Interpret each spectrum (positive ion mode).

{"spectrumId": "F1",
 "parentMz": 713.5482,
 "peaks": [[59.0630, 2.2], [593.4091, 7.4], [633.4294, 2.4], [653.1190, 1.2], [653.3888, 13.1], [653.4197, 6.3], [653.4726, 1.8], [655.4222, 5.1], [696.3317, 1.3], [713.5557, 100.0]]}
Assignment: Ion formula probably C36H77N2O11+. This ion alone may not settle the call. Eluted at 2.3 min.

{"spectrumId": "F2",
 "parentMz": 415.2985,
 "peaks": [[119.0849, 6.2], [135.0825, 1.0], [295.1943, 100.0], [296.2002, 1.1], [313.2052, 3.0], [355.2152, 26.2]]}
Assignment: By mass alone: 119.0849 C9H11+. Tentative formulas, best first: C22H43N2O3S+ 0.18. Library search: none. Eluted at 2.3 min.

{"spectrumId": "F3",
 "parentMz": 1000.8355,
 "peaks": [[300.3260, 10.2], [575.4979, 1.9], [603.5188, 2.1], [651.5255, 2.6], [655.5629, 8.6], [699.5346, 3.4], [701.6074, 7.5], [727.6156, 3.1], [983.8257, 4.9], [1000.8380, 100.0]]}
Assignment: Ion formula probably C65H110NO6+. Confidence 0.76. Eluted at 10.5 min.
Peak formulas, by exact mass: 1000.8380: C65H110NO6+ precursor | 983.8257: C65H109NO5+• | 727.6156: C46H81NO5+• | 701.6074: C45H81O5+ | 699.5346: C47H71O4+ | 655.5629: C43H75O4+ | 651.5255: C42H69NO4+• | 603.5188: C38H69NO4+• | 300.3260: C19H42NO+

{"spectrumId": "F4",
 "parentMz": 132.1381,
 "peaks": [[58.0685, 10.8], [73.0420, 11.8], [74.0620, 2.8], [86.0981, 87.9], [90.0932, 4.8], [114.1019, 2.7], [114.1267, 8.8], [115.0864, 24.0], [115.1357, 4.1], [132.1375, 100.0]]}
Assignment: Ion formula probably C7H18NO+. This spectrum alone may not be enough to confirm it. Some main peaks are unassigned, so the spectrum may be mixed. Eluted at 5.0 min.

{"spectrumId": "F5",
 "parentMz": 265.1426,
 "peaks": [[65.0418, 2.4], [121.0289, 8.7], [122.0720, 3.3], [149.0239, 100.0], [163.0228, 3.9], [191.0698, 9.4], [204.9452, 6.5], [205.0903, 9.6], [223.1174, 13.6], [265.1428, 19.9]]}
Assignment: Tentatively CCCCOC(=O)c1ccccc1C(=O)OCCC or a related isomer (C15H20O4, [M+H]+). Class: Benzene and substituted derivatives. Confidence 0.51. Eluted at 4.1 min.
Chance of each structure for C15H20O4 [M+H]+: CCCCOC(=O)c1ccccc1C(=O)OCCC (0.26) | other (0.74)
Peak formulas, by exact mass: 265.1428: C15H21O4+ precursor | 191.0698: C11H11O3+ (loss of C4H10O) | 149.0239: C8H5O3+ | 121.0289: C7H5O2+

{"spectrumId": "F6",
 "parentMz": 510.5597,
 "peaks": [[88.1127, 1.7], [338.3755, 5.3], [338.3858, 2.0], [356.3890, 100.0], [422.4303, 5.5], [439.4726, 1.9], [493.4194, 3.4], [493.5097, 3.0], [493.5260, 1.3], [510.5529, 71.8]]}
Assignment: Tentative formulas, best first: C34H72NO+ 0.79. If right, neutral C34H71NO, [M+H]+. Under C34H72NO+: fragments: 356.3890 C23H50NO+, 338.3755 C23H48N+. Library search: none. Eluted at 10.7 min.

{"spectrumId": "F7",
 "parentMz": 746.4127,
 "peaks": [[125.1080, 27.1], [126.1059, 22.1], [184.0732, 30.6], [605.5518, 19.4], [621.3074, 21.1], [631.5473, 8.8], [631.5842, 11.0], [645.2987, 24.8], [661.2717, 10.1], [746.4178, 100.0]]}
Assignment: By mass alone: 125.1080 C7H13N2+. Formula: undetermined. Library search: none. Eluted at 4.7 min.

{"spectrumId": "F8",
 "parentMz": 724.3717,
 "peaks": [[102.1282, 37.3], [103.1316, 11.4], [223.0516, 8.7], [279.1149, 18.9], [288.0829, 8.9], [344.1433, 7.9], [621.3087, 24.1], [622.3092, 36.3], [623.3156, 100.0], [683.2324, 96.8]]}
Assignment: By mass alone: 102.1282 C6H16N+. Formula: undetermined. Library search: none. Eluted at 4.8 min.

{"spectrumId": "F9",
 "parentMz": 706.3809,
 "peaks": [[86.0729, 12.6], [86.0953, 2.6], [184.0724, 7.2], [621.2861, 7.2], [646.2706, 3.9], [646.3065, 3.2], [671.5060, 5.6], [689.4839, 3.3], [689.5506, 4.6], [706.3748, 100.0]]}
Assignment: By mass alone: 86.0953 C5H12N+. Formula: undetermined. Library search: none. Eluted at 4.7 min.

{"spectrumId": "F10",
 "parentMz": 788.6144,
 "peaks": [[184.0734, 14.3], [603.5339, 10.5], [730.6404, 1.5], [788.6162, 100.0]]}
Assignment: C44H87NO8P+; most likely C44H86NO8P as [M+H]+. No structure assigned. Class: Glycerophospholipids. Confidence 0.84. Eluted at 9.6 min.
Peak formulas, by exact mass: 788.6162: C44H87NO8P+ precursor | 603.5339: C39H71O4+ | 184.0734: C5H15NO4P+

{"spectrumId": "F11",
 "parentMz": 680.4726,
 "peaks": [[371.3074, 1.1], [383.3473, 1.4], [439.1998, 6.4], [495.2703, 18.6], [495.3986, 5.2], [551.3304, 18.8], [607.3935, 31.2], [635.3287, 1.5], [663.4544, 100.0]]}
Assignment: Likely Tris(2,4-di-tert-butylphenyl)phosphate, CC(C)(C)c1ccc(OP(=O)(Oc2ccc(C(C)(C)C)cc2C(C)(C)C)Oc2ccc(C(C)(C)C)cc2C(C)(C)C)c(C(C)(C)C)c1 or a close isomer (C42H63O4P, [M+NH4]+). Class: Organic phosphoric acids and derivatives. Confidence 0.78. Eluted at 3.6 min.
Chance of each structure for C42H63O4P [M+NH4]+: Tris(2,4-di-tert-butylphenyl)phosphate, CC(C)(C)c1ccc(OP(=O)(Oc2ccc(C(C)(C)C)cc2C(C)(C)C)Oc2ccc(C(C)(C)C)cc2C(C)(C)C)c(C(C)(C)C)c1 (0.36) | tris(3,5-ditert-butylphenyl) phosphate, CC(C)(C)c1cc(OP(=O)(Oc2cc(C(C)(C)C)cc(C(C)(C)C)c2)Oc2cc(C(C)(C)C)cc(C(C)(C)C)c2)cc(C(C)(C)C)c1 (0.04) | other (0.60)
Peak formulas, by exact mass: 663.4544: C42H64O4P+ (loss of NH3) | 607.3935: C38H56O4P+ (loss of C4H11N) | 551.3304: C34H48O4P+ | 439.1998: C26H32O4P+

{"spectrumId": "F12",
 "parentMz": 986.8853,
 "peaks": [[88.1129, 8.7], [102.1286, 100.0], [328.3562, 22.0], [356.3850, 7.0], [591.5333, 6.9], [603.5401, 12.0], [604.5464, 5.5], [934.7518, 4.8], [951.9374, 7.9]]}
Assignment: By mass alone: 102.1286 C6H16N+, 88.1129 C5H14N+. Formula: undetermined. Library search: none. Eluted at 10.7 min.

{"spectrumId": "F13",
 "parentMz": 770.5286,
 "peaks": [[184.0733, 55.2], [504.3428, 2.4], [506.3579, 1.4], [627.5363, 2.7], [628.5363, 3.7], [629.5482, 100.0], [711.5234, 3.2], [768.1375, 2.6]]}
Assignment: Ion formula probably C40H78NNaO9P+. This ion alone may not settle the call. Confidence 0.85. Eluted at 7.1 min.
Peak formulas, by exact mass: 629.5482: C39H74NaO4+

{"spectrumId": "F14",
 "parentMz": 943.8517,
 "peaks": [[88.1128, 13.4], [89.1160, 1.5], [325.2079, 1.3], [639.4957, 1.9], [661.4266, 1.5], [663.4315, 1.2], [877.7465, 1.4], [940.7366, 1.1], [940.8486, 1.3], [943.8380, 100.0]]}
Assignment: By mass alone: 88.1128 C5H14N+. Formula: undetermined. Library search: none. Eluted at 10.3 min.

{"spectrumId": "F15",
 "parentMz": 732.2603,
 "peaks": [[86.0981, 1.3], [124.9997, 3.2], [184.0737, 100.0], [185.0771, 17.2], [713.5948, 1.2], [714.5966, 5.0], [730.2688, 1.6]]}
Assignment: Tentative formulas, best first: C37H43NNaO13+ 0.15. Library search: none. Eluted at 6.6 min.

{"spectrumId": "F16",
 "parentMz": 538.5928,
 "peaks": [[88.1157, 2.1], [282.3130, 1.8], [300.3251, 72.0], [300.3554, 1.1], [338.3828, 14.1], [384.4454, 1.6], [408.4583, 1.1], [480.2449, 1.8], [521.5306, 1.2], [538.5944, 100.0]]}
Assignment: Tentative formulas, best first: C36H76NO+ 0.63. If right, neutral C36H75NO, [M+H]+. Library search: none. Eluted at 10.8 min.

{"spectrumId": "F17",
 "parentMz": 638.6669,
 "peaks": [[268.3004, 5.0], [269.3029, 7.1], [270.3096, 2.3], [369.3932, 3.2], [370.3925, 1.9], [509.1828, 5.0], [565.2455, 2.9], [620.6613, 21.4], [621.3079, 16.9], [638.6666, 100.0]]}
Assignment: Ion formula probably C42H86NO2+. What was isolated is the M+2 isotope of that ion. Eluted at 9.3 min.

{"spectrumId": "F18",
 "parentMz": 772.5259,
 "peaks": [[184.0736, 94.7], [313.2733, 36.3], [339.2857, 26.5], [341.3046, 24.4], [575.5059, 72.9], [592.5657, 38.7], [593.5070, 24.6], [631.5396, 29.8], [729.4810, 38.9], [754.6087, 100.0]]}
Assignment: Composition C43H76NNaO7P+; not identified further. Class: Glycerophospholipids. This ion alone may not settle the call. Confidence 0.95. Eluted at 6.8 min.
Peak formulas, by exact mass: 729.4810: C41H71NaO7P+ (loss of C2H5N) | 592.5657: C38H74NO3+ | 341.3046: C21H41O3+ | 339.2857: C19H40NaO3+ | 313.2733: C19H37O3+

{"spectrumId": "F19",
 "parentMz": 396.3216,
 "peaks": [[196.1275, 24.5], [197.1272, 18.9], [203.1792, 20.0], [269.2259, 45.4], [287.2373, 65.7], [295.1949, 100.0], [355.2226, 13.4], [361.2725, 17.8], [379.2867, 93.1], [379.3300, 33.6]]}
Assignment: Formula: undetermined. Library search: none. Eluted at 2.2 min.

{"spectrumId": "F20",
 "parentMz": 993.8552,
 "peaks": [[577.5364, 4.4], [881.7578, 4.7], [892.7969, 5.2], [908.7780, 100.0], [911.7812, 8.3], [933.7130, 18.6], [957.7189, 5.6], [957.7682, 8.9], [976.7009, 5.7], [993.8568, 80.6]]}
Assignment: Ion formula probably C63H113N2O6+. This ion alone may not settle the call. Confidence 0.63. Eluted at 10.6 min.
Peak formulas, by exact mass: 993.8568: C63H113N2O6+ precursor | 908.7780: C62H102NO3+ (loss of CH11NO3) | 881.7578: C57H101O6+ | 577.5364: C41H69O+

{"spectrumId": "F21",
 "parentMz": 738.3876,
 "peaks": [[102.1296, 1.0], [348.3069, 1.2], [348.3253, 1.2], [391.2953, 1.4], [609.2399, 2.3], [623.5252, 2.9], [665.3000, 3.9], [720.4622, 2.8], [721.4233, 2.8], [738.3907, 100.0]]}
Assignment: Ion formula probably C42H57KN3O6+. This ion alone may not settle the call. Eluted at 3.9 min.

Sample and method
Sample: run type: pooled QC
Dataset: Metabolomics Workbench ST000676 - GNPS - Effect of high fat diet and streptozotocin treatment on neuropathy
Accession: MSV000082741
